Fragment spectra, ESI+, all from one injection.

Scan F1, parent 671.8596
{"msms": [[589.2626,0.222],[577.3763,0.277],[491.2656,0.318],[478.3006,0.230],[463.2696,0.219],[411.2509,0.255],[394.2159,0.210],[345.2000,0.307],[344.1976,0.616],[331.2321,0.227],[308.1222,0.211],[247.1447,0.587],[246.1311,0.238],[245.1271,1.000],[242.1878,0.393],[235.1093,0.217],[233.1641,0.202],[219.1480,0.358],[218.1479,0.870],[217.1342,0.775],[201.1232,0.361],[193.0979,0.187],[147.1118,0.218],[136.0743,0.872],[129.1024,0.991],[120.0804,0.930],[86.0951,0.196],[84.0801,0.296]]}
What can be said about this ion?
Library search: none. Formula: undetermined. Low-mass fragments fit 147.1118 C6H15N2O2+, 84.0801 C5H10N+. tR 366 s.

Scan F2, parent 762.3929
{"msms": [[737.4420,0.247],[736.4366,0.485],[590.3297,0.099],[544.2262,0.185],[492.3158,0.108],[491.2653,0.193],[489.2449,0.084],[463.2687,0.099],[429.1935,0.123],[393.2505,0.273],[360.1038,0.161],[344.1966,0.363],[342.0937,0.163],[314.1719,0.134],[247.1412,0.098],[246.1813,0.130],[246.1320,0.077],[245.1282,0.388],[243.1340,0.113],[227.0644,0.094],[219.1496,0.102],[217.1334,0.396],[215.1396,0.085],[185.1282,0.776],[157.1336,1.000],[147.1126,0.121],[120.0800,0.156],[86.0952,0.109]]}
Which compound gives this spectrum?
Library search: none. Formula: undetermined. Low-mass fragments fit 147.1126 C6H15N2O2+. tR 363 s.

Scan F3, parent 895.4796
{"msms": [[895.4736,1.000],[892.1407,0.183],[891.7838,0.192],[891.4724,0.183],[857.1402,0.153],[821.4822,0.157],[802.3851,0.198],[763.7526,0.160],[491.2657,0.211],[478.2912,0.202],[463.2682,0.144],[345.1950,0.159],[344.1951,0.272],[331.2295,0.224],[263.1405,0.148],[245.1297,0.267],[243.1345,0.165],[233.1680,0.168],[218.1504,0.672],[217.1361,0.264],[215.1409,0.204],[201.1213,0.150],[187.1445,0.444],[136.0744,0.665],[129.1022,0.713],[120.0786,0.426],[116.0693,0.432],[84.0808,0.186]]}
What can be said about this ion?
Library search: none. Formula: undetermined. Mass differences fit C2H2O3 to 821.4822. Low-mass fragments fit 84.0808 C5H10N+. tR 367 s.

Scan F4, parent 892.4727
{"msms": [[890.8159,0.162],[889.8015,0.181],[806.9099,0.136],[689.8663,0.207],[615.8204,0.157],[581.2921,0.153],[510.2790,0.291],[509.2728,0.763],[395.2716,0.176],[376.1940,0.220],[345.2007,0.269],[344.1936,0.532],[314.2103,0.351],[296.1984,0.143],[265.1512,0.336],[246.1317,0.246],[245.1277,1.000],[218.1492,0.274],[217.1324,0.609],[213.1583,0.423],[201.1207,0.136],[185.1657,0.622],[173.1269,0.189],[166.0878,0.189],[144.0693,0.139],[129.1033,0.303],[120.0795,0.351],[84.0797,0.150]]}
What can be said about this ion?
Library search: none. Formula: undetermined. Low-mass fragments fit 84.0797 C5H10N+. tR 376 s.

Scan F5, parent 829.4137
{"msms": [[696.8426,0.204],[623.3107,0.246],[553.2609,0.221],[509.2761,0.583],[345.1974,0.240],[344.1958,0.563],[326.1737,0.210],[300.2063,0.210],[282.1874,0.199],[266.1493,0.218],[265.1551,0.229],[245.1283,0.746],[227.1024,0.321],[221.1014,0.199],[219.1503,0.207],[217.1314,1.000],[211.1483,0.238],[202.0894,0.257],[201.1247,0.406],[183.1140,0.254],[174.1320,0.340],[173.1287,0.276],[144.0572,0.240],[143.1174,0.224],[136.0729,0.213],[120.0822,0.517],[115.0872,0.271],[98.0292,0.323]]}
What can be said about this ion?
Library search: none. Formula: undetermined. Low-mass fragments fit 115.0872 C5H11N2O+. tR 372 s.

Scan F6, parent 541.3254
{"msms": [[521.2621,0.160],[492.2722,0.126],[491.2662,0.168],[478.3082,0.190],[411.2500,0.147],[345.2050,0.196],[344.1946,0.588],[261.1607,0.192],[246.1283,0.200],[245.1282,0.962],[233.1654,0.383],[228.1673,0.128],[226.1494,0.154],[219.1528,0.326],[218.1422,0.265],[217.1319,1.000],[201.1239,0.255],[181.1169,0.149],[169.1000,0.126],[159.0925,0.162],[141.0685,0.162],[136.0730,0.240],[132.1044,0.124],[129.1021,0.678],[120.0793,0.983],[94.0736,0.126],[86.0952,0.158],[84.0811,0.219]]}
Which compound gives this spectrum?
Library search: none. Formula: undetermined. Low-mass fragments fit 86.0952 C5H12N+, 84.0811 C5H10N+. tR 365 s.

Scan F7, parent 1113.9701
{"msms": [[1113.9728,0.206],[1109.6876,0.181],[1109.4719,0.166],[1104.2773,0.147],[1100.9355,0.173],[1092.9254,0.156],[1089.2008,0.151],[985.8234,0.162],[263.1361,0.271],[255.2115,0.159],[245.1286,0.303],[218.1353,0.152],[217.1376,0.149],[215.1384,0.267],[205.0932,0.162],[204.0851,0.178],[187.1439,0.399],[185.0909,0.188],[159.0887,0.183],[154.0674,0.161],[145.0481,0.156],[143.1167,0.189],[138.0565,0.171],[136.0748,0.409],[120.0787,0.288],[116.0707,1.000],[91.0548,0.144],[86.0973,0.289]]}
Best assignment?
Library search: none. Formula: undetermined. Low-mass fragments fit 116.0707 C5H10NO2+, 91.0548 C7H7+, 86.0973 C5H12N+. tR 374 s.

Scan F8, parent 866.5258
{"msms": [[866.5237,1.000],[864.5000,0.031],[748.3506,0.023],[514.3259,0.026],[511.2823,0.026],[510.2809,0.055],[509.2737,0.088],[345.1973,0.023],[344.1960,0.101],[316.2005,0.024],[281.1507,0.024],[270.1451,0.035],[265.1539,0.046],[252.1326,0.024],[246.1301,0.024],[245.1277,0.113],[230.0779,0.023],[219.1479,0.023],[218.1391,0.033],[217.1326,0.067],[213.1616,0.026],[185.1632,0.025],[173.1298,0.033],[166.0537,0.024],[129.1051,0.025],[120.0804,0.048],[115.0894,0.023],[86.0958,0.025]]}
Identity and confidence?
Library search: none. Formula: undetermined. Low-mass fragments fit 86.0958 C5H12N+. tR 364 s.

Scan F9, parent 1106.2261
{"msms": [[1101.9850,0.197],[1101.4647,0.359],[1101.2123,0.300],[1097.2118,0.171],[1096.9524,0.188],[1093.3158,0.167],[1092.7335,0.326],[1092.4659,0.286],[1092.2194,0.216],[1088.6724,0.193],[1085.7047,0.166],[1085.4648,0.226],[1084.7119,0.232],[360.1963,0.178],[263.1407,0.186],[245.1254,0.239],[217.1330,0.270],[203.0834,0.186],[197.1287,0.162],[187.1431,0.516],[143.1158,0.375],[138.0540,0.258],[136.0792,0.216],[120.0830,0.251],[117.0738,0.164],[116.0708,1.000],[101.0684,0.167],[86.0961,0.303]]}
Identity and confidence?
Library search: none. Formula: undetermined. Low-mass fragments fit 116.0708 C5H10NO2+, 86.0961 C5H12N+. tR 372 s.

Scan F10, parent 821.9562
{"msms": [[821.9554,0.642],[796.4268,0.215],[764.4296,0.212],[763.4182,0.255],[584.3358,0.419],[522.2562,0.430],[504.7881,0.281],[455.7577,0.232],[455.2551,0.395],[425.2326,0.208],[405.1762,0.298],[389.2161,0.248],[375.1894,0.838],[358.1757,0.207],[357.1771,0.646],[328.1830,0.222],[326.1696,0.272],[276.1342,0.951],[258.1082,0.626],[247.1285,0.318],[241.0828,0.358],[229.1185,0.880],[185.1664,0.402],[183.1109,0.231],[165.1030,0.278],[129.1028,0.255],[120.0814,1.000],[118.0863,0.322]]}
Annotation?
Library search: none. Formula: undetermined. Low-mass fragments fit 118.0863 C5H12NO2+. tR 374 s.

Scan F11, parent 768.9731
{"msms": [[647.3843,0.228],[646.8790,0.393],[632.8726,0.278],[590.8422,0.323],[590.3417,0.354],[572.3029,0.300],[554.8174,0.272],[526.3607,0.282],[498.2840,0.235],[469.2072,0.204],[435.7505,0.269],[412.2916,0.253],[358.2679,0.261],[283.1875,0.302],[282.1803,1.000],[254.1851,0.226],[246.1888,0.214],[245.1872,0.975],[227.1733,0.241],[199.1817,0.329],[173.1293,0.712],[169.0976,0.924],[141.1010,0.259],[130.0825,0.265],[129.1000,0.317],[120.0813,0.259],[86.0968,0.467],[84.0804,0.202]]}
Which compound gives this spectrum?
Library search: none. Formula: undetermined. Low-mass fragments fit 86.0968 C5H12N+, 84.0804 C5H10N+. tR 371 s.

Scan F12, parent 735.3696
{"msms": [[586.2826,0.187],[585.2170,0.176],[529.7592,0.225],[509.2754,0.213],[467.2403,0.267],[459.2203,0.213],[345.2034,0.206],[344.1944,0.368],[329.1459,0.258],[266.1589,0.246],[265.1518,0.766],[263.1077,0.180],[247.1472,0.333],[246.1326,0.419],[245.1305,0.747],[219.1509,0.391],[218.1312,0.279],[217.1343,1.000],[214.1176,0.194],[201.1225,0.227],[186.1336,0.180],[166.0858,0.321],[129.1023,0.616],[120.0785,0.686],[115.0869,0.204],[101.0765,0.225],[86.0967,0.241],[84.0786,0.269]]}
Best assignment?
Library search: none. Formula: undetermined. Low-mass fragments fit 115.0869 C5H11N2O+, 86.0967 C5H12N+. tR 368 s.

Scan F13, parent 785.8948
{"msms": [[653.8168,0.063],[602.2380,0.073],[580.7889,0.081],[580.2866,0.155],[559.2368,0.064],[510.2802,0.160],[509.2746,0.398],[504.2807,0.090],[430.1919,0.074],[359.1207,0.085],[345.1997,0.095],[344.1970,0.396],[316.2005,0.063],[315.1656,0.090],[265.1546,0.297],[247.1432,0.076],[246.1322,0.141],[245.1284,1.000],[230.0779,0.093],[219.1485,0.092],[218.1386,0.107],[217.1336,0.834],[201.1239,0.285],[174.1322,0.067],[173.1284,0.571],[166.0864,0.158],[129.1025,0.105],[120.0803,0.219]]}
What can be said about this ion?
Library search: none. Formula: undetermined. tR 367 s.

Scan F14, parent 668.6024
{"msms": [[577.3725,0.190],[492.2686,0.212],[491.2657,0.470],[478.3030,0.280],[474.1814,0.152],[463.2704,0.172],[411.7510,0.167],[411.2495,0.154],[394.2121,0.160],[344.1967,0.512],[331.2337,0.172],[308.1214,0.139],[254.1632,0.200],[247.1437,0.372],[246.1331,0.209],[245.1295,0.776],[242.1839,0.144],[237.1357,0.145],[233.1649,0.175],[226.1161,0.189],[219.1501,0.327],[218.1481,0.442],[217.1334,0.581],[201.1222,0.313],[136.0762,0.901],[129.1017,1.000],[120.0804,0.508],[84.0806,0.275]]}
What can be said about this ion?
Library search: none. Formula: undetermined. Low-mass fragments fit 136.0762 C8H10NO+, 84.0806 C5H10N+. tR 368 s.

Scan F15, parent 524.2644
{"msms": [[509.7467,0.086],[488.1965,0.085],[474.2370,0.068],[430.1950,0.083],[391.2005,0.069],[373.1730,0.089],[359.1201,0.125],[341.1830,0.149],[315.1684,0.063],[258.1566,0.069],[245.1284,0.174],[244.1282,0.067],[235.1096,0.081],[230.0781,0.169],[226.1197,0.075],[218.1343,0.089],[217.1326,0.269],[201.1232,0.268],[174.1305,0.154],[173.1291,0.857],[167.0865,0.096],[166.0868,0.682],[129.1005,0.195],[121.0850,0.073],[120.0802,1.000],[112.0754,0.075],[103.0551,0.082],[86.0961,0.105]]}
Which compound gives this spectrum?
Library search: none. Formula: undetermined. Low-mass fragments fit 167.0865 C13H11+, 103.0551 C8H7+, 86.0961 C5H12N+. tR 366 s.

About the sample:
Sample origin: Solanum tuberosum
Mass spectrometer: maXis Impact
Study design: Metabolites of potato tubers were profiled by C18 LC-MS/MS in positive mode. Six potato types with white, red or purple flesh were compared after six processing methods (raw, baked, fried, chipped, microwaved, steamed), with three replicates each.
Sample: flesh color: Red; material: potato tuber; treatment: Steamed; method: C18 reversed-phase, positive polarity, maXis Impact; strain: All Red
Project: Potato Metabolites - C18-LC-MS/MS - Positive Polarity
